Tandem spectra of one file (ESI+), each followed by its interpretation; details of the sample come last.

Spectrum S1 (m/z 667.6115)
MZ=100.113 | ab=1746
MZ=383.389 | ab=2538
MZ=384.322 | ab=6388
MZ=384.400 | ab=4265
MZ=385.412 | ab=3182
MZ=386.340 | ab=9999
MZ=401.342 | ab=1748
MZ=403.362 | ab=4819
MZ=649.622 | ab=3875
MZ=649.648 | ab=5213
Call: By mass alone: 100.113 C6H14N+. Eluted at 12.5 min.

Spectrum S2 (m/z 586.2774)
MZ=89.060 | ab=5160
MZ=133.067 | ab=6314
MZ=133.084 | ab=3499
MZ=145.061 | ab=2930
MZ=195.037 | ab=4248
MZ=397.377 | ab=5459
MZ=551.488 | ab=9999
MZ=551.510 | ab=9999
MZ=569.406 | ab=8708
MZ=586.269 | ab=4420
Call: By mass alone: 89.060 C4H9O2+. Often a marker: 89.060 (polyethylene glycol unit); isomers are possible. Eluted at 12.0 min.

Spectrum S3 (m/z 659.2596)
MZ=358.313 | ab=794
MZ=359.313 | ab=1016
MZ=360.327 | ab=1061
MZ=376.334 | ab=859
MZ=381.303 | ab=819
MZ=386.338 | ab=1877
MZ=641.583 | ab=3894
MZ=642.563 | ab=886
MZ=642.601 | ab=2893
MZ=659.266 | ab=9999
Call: Best ion formula, uncertain: C39H40NaO8+. Another ion of the same compound would help confirm this. Eluted at 13.2 min.

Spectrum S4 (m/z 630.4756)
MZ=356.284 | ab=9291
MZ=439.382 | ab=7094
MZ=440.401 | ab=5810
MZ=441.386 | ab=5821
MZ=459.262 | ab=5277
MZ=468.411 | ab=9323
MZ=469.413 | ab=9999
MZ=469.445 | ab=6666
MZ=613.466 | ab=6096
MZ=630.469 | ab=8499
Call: No confident match or formula. Eluted at 12.0 min.

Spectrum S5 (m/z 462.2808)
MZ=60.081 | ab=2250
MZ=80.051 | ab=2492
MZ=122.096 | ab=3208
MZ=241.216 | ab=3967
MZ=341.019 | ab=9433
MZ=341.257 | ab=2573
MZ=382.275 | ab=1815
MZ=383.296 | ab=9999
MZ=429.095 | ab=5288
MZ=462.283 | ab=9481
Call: By mass alone: 80.051 C5H6N+, 60.081 C3H10N+. Eluted at 13.4 min.

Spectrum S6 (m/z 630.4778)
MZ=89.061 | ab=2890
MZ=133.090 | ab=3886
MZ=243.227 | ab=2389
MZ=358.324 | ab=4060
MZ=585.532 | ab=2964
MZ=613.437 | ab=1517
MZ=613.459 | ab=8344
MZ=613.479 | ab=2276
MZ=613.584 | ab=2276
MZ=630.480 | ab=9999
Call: Best ion formula, uncertain: C31H68NO11+. Eluted at 13.0 min.

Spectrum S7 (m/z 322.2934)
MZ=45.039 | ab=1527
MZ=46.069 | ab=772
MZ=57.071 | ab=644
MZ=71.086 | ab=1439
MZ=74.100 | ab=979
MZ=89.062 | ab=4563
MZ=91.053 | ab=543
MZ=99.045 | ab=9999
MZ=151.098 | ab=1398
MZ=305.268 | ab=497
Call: By mass alone: 99.045 C5H7O2+, 71.086 C5H11+, 57.071 C4H9+. Eluted at 13.3 min.

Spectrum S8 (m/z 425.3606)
MZ=71.086 | ab=9999 | ann=C5H11+ (piece *CCC(C)C)
MZ=80.057 | ab=1420
MZ=81.074 | ab=4286
MZ=85.100 | ab=4391 | ann=C6H13+ (piece *CCCC(C)C)
MZ=89.062 | ab=749
MZ=109.063 | ab=2486 | ann=C7H9O+
MZ=127.149 | ab=2236 | ann=C9H19+ (piece *CCCCCCC(C)C)
MZ=155.073 | ab=2470
Call: [M+H]+ of C26H48O4, probably DINCH, CC(C)CCCCCCOC(=O)C1CCCCC1C(=O)OCCCCCCC(C)C. Eluted at 13.0 min.
Structure candidates for C26H48O4 [M+H]+, most likely first: DINCH, CC(C)CCCCCCOC(=O)C1CCCCC1C(=O)OCCCCCCC(C)C: 75% | CC(C)CCCCCCCOC(=O)C1CCCCC1C(=O)OCCCCCC(C)C: 6% | CC(C)CCCCCCCCCCOC(=O)C1CCCCC1C(=O)OCCC(C)C: 3% | something else: 16%

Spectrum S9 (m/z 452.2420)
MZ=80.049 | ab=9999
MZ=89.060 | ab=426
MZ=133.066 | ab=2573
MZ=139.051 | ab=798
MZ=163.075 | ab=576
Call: Tentative formulas, best first: C20H39NO8P+ 0.27. Eluted at 12.2 min.

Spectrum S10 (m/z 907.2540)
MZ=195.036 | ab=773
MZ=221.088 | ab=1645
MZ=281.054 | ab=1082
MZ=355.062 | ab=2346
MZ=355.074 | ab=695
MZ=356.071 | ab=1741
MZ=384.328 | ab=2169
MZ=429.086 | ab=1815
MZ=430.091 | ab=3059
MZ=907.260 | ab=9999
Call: Likely siloxane background ion. Eluted at 13.8 min.

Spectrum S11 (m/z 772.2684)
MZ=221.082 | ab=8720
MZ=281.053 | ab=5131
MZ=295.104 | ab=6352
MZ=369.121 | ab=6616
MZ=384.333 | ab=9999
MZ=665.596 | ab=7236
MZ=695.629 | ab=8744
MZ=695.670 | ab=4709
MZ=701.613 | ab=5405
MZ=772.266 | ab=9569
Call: No confident match or formula. Eluted at 12.3 min.

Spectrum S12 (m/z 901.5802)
MZ=531.241 | ab=480 | ann=C33H31N4O3+
MZ=559.231 | ab=290 | ann=C34H31N4O4+
MZ=563.265 | ab=785 | ann=C34H35N4O4+
MZ=591.259 | ab=5346 | ann=C35H35N4O5+
MZ=622.270 | ab=531
MZ=623.245 | ab=272
MZ=623.291 | ab=2038 | ann=C36H39N4O6+
MZ=869.560 | ab=2247 | ann=C55H73N4O5+ (loss of CH4O)
MZ=901.582 | ab=9999 | ann=precursor
Call: Best ion formula, uncertain: C56H77N4O6+. Eluted at 12.0 min.

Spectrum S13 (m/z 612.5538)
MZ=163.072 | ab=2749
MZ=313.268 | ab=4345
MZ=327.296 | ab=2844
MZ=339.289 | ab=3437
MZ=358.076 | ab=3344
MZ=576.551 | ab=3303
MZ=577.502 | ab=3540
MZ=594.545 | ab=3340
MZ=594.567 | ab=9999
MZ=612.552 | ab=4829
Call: Best ion formula, uncertain: C37H74NO5+. Eluted at 11.9 min.

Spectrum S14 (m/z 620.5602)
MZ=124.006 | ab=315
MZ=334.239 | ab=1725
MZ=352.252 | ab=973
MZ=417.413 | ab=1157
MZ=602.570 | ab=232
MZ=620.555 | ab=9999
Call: Composition C37H75NNaO4+; not identified further. Another ion of the same compound would help confirm this. Eluted at 12.1 min.

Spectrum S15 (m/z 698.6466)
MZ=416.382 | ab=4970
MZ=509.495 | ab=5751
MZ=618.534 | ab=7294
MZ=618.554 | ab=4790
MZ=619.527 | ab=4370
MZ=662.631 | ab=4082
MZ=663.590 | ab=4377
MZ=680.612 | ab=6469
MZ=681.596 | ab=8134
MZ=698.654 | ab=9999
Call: Not annotated. Eluted at 12.3 min.

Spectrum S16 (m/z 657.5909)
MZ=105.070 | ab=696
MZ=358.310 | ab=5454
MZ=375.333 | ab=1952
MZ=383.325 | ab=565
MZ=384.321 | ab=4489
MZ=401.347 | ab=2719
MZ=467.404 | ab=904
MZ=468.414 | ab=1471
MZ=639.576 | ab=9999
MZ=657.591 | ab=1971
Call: By mass alone: 105.070 C8H9+. Eluted at 12.5 min.

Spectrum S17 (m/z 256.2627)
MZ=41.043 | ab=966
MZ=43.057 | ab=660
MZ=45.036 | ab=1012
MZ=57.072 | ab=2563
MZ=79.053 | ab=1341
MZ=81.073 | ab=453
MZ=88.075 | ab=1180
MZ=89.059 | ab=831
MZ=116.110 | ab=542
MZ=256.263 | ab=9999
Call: Likely formula C16H33NO ([M+H]+, ion C16H34NO+). Eluted at 12.8 min.

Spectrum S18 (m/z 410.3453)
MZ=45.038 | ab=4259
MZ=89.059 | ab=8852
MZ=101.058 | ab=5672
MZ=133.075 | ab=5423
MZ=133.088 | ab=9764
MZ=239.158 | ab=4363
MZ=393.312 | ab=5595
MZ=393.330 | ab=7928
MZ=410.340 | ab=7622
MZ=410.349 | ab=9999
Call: By mass alone: 89.059 C4H9O2+. Often a marker: 89.059 (polyethylene glycol unit); isomers are possible. Eluted at 13.2 min.

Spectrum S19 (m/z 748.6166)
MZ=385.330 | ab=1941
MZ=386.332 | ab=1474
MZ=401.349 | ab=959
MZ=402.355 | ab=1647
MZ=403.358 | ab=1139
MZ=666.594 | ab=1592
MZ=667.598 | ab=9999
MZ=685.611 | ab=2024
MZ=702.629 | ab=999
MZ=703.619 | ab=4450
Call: Tentative formulas, best first: C42H87NO7P+ 0.18. Eluted at 11.9 min.

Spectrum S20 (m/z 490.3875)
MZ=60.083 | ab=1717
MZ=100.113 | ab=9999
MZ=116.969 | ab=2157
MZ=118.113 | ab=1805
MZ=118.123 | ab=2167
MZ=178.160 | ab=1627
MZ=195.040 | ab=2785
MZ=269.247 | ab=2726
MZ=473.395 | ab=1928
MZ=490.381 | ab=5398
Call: By mass alone: 118.123 C6H16NO+, 100.113 C6H14N+. Eluted at 12.8 min.

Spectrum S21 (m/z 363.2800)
MZ=106.068 | ab=441
MZ=146.096 | ab=2063 | ann=C10H12N+
MZ=170.096 | ab=530 | ann=C12H12N+
MZ=171.107 | ab=448
MZ=176.144 | ab=515 | ann=C12H18N+
MZ=186.127 | ab=7011 | ann=C13H16N+
MZ=188.145 | ab=352 | ann=C13H18N+
MZ=346.155 | ab=478
MZ=346.172 | ab=362
MZ=363.278 | ab=9999 | ann=precursor
Call: Tentatively Bis(2,6-diisopropylphenyl)carbodiimide, CC(C)c1cccc(C(C)C)c1N=C=Nc1c(C(C)C)cccc1C(C)C or a related isomer (C25H34N2, [M+H]+). Eluted at 12.2 min.
Structure candidates for C25H34N2 [M+H]+, most likely first: Bis(2,6-diisopropylphenyl)carbodiimide, CC(C)c1cccc(C(C)C)c1N=C=Nc1c(C(C)C)cccc1C(C)C: 35% | N,N'-bis[2,3-di(propan-2-yl)phenyl]methanediimine, CC(C)c1cccc(N=C=Nc2cccc(C(C)C)c2C(C)C)c1C(C)C: 4% | CC(C)c1ccc(N=C=Nc2c(C(C)C)cccc2C(C)C)c(C(C)C)c1: 4% | something else: 57%

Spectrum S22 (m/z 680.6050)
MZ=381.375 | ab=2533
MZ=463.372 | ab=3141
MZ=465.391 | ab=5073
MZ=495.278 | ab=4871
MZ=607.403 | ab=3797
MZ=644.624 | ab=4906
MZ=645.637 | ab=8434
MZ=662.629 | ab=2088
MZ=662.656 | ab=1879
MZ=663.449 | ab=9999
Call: Neutral losses: HCl to 644.624. Eluted at 12.0 min.

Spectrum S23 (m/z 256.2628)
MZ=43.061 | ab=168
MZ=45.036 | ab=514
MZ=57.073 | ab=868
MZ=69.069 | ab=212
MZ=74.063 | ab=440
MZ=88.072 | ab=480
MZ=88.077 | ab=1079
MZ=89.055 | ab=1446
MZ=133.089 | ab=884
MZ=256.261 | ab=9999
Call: By mass alone: 88.077 C4H10NO+, 69.069 C5H9+. Eluted at 11.9 min.

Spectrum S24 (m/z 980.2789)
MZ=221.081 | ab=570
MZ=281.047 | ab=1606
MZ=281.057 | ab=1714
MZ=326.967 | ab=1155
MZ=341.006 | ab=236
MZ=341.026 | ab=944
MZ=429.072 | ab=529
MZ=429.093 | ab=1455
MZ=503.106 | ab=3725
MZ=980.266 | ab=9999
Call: Likely siloxane background ion. This scan alone may not settle the call. Eluted at 13.8 min.

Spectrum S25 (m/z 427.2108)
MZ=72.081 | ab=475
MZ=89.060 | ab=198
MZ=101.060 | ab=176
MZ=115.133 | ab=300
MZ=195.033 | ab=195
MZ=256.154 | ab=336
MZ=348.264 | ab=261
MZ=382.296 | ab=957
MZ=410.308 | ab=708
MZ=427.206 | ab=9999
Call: Best ion formula, uncertain: C23H32NaO6+. Another ion of the same compound would help confirm this. Eluted at 13.4 min.

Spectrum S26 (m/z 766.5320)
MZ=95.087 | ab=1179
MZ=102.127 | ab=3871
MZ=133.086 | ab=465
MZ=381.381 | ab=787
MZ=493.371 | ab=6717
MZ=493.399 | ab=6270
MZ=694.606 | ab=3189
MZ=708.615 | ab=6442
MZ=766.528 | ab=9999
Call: By mass alone: 102.127 C6H16N+, 95.087 C7H11+. Eluted at 12.2 min.

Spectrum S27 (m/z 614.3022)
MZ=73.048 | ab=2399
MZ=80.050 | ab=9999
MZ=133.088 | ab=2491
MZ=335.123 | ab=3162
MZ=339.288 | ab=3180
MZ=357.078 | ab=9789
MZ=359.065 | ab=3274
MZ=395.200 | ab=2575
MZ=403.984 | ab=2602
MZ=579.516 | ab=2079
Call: By mass alone: 80.050 C5H6N+. Eluted at 12.0 min.

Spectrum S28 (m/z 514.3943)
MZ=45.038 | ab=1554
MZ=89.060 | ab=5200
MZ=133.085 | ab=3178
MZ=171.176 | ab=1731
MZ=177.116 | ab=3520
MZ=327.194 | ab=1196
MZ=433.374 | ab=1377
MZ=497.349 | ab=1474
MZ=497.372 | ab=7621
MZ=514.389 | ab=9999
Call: By mass alone: 89.060 C4H9O2+. Often a marker: 89.060 (polyethylene glycol unit); isomers are possible. Eluted at 13.0 min.

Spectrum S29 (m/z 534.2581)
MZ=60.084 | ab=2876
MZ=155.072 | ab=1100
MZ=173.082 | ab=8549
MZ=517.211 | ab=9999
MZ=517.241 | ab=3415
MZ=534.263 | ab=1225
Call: Best ion formula, uncertain: C24H40NO12+. This scan alone may not settle the call. Eluted at 12.9 min.

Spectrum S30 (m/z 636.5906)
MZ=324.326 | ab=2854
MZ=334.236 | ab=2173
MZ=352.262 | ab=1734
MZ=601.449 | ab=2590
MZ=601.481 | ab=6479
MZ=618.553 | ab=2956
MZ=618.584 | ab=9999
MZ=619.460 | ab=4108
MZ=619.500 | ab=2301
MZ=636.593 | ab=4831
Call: Best ion formula, uncertain: C40H78NO4+. Eluted at 11.7 min.

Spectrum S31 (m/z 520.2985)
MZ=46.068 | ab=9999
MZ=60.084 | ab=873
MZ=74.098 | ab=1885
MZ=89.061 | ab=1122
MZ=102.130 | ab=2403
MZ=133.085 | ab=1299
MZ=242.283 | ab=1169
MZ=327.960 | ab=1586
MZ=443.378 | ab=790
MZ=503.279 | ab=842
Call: By mass alone: 89.061 C4H9O2+, 74.098 C4H12N+. Eluted at 13.5 min.

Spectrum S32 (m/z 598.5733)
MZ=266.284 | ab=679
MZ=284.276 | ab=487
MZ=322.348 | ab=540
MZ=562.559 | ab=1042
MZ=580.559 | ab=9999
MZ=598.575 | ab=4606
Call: Best ion formula, uncertain: C37H76NO4+. This scan alone may not settle the call. Eluted at 12.1 min.

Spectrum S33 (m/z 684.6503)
MZ=264.269 | ab=908 | ann=C18H34N+
MZ=282.280 | ab=2016 | ann=C18H36NO+
MZ=300.289 | ab=849 | ann=C18H38NO2+
MZ=384.328 | ab=699
MZ=384.381 | ab=463 | ann=C24H50NO2+
MZ=386.347 | ab=680
MZ=648.631 | ab=2021 | ann=C42H82NO3+ (loss of 2 H2O)
MZ=666.636 | ab=9999 | ann=C42H84NO4+ (loss of H2O)
MZ=667.611 | ab=2491
MZ=684.644 | ab=9076 | ann=precursor
Call: A weak lead: Cer 42:0;O4, C42H85NO5, [M+H]+. Eluted at 13.4 min.

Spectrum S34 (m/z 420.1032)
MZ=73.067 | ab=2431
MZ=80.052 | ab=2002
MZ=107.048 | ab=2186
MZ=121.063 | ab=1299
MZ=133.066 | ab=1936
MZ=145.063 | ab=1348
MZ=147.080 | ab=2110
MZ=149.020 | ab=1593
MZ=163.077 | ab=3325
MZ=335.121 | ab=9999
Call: Best ion formula, uncertain: C19H16F6NO3+. Eluted at 13.2 min.

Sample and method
Source given for the study: unidentified soil organisms
Instrument: TripleTOF 5600
Run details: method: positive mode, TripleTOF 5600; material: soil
Data set: Nitrogen deposition soil samples
